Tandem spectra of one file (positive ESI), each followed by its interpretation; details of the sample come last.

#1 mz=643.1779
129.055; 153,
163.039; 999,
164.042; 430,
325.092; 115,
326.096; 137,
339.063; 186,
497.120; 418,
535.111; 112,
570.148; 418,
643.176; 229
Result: Best ion formula, uncertain: C28H33O17+. What was isolated is the M+2 isotope of that ion. Retention time: 4.7 min.

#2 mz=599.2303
275.125; 999 C14H20NaO4+,
437.178; 757 C20H30NaO9+,
599.231; 269 C26H40NaO14+ (precursor)
Result: Best ion formula, uncertain: C26H40NaO14+. Estimated probability 0.86. Retention time: 4.8 min.

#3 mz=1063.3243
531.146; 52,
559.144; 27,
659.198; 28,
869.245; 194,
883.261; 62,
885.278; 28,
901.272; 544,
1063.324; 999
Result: Losses from the precursor: C6H10O5 to 901.272, C6H12O6 to 883.261. Formula: undetermined. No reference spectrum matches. Retention time: 4.8 min.

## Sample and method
Sample origin: Osmanthus fragrans
Mass spectrometer: Orbitrap Fusion
Material: flower
Setting: botanical garden, adult live plants
Data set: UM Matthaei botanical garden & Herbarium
